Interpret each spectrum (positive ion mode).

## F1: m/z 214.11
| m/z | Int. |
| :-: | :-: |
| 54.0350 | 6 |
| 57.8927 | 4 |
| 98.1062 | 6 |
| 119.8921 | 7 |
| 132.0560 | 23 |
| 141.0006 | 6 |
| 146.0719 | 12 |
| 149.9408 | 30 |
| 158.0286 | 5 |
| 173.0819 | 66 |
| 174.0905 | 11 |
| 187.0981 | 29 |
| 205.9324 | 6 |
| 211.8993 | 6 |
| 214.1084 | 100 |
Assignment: Low-mass fragments fit 54.0350 C3H4N+. Observed at 4846 s.

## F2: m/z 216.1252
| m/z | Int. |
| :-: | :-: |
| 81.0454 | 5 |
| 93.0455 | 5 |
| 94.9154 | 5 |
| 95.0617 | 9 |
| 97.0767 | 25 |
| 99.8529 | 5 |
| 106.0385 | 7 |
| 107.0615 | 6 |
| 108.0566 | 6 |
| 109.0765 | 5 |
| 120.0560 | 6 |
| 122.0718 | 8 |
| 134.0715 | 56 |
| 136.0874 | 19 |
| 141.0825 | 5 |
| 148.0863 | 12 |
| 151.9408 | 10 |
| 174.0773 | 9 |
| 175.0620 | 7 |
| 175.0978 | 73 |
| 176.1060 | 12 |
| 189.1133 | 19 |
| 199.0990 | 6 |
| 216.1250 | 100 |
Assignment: Low-mass fragments fit 97.0767 C5H9N2+, 95.0617 C5H7N2+, 81.0454 C4H5N2+. Observed at 4858 s.

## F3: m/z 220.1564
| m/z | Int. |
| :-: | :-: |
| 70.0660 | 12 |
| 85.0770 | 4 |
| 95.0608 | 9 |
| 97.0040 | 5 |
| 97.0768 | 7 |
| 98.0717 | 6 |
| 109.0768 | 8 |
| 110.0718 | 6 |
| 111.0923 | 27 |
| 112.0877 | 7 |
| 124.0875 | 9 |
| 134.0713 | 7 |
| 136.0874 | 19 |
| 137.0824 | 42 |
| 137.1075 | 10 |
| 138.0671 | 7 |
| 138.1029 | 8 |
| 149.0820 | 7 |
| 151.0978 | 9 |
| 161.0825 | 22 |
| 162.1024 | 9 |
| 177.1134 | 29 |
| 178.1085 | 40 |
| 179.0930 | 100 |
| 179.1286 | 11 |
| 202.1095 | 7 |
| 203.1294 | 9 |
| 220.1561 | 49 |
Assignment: Low-mass fragments fit 109.0768 C6H9N2+, 97.0768 C5H9N2+, 70.0660 C4H8N+. Observed at 4881 s.

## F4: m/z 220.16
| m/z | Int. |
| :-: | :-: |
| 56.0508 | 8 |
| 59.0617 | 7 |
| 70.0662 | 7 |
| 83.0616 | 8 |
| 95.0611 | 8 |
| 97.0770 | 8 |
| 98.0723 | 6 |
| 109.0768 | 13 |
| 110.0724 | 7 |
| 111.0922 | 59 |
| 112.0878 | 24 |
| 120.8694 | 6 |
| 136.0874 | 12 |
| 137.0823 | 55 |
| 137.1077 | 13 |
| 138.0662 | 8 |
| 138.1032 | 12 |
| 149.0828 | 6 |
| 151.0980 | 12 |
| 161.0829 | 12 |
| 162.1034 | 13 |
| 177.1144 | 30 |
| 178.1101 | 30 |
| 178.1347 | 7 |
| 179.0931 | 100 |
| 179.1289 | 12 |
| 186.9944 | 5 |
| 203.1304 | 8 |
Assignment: Low-mass fragments fit 70.0662 C4H8N+, 59.0617 C2H7N2+, 56.0508 C3H6N+. Observed at 4884 s.

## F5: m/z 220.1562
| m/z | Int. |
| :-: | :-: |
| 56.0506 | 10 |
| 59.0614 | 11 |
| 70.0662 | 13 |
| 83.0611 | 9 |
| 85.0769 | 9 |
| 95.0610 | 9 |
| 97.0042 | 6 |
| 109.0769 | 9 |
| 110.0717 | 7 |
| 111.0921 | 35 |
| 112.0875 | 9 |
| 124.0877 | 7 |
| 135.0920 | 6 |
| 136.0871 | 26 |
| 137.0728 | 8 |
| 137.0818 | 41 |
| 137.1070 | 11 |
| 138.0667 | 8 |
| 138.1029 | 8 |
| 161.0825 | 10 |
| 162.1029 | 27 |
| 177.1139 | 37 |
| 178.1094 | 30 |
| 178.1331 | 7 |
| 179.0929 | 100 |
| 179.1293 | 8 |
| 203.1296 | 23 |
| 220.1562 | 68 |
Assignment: Low-mass fragments fit 109.0769 C6H9N2+, 85.0769 C4H9N2+, 83.0611 C4H7N2+, 70.0662 C4H8N+, 59.0614 C2H7N2+, 56.0506 C3H6N+. Observed at 4904 s.

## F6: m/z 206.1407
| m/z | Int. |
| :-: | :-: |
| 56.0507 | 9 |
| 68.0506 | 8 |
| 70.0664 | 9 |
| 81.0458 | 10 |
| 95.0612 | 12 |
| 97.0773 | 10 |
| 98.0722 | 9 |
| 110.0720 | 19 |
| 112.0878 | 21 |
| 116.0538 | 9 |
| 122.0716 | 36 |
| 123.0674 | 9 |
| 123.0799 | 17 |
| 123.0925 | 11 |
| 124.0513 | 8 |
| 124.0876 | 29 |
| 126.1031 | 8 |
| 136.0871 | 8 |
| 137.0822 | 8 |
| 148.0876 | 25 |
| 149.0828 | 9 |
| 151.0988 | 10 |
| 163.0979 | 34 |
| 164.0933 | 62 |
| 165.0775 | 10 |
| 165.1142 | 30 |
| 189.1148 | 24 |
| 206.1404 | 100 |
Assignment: Low-mass fragments fit 123.0925 C7H11N2+, 97.0773 C5H9N2+, 95.0612 C5H7N2+, 81.0458 C4H5N2+, 70.0664 C4H8N+, 56.0507 C3H6N+. Observed at 4987 s.

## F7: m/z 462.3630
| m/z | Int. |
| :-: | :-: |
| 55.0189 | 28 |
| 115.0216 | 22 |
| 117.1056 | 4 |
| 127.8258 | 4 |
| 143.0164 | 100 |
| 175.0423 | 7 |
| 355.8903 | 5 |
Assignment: Low-mass fragments fit 55.0189 C3H3O+. Observed at 5061 s.

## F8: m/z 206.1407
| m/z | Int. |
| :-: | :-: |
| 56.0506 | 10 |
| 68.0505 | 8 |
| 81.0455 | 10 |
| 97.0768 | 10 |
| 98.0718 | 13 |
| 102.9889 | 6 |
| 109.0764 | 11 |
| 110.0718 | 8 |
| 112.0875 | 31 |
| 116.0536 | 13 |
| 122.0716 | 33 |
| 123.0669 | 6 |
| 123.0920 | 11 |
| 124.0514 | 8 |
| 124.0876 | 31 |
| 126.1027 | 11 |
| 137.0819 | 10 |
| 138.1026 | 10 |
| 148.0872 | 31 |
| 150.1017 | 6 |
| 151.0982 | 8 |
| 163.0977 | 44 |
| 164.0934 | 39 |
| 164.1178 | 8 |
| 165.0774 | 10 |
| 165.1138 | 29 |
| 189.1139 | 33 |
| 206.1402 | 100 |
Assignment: Low-mass fragments fit 97.0768 C5H9N2+, 81.0455 C4H5N2+, 56.0506 C3H6N+. Observed at 5068 s.

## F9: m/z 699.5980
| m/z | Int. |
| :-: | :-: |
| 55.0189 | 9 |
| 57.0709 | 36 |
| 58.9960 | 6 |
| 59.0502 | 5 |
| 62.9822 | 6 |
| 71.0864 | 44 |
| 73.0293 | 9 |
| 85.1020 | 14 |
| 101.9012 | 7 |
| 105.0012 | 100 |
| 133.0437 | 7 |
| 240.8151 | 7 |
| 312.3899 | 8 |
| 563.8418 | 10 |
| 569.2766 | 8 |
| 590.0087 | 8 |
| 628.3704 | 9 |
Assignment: Low-mass fragments fit 85.1020 C6H13+, 73.0293 C3H5O2+, 71.0864 C5H11+, 59.0502 C3H7O+, 57.0709 C4H9+, 55.0189 C3H3O+. Observed at 5070 s.

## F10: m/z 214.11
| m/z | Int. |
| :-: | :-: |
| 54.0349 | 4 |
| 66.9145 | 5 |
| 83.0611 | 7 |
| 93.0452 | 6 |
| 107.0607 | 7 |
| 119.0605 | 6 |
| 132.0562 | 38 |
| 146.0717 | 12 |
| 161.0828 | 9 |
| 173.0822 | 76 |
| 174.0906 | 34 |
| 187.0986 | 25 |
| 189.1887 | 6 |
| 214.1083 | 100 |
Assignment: Low-mass fragments fit 83.0611 C4H7N2+, 54.0349 C3H4N+. Observed at 5084 s.

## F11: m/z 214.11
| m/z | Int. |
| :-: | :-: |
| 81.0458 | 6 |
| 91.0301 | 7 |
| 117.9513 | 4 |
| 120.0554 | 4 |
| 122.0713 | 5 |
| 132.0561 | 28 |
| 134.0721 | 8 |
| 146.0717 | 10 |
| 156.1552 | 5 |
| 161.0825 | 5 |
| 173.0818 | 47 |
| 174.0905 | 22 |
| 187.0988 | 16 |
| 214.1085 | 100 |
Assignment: Low-mass fragments fit 81.0458 C4H5N2+. Observed at 5212 s.

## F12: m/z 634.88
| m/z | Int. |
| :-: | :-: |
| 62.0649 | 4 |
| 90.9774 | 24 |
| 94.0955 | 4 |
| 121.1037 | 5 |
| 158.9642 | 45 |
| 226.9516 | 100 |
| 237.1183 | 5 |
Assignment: Likely inorganic or metal-containing ion. Confidence 0.80. Observed at 5286 s.

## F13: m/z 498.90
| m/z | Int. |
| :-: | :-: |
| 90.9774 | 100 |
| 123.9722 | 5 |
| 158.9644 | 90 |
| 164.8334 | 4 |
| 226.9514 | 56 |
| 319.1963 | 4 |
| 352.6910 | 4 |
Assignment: Likely inorganic or metal-containing ion. Confidence 0.80. Observed at 5287 s.

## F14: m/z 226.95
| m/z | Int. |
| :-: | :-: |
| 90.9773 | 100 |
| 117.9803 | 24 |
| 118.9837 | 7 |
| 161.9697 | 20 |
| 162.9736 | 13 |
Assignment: Likely inorganic or metal-containing ion. Confidence 0.80. Observed at 5293 s.

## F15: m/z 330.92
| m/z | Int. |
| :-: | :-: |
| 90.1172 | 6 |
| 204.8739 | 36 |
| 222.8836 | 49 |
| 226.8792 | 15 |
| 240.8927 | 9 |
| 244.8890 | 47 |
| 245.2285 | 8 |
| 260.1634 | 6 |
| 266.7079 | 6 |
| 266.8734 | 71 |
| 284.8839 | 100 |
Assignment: Likely inorganic or metal-containing ion. Confidence 0.80. Observed at 5293 s.

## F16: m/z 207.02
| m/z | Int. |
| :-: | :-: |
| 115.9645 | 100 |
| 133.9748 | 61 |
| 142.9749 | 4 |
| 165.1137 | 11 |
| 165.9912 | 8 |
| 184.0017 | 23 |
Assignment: Likely inorganic or metal-containing ion. A better scan would help confirm this. Confidence 0.67. Observed at 5296 s.

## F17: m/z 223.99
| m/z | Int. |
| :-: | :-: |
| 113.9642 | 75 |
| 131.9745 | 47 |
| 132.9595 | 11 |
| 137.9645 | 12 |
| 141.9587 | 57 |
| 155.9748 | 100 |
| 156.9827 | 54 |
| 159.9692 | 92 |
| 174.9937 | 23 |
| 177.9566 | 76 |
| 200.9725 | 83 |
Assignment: Likely inorganic or metal-containing ion. Confidence 0.80. Observed at 5298 s.

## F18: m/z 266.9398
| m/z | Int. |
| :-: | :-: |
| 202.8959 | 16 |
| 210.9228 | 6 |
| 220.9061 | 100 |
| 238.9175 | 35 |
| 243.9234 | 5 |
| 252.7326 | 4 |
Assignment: Likely inorganic or metal-containing ion. Confidence 0.80. Observed at 5316 s.

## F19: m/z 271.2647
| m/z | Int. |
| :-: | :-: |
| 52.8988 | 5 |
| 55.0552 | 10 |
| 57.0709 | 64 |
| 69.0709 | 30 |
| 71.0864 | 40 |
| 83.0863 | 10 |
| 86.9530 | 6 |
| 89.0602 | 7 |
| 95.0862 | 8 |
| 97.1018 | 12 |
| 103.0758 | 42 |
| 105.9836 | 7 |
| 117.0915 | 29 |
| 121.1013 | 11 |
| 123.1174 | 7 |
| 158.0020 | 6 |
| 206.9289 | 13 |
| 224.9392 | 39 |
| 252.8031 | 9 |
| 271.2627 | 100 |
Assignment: Low-mass fragments fit 97.1018 C7H13+, 89.0602 C4H9O2+, 83.0863 C6H11+, 71.0864 C5H11+, 69.0709 C5H9+, 57.0709 C4H9+, 55.0552 C4H7+. Observed at 5331 s.

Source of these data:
Organism: Streptomyces coelicolor
Mass spectrometer: Diones UltiMate 3000
Preparation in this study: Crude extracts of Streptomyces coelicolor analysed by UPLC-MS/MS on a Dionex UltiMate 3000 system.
Data set: Streptomyces data August 2019
Keywords: Streptomyces
Repository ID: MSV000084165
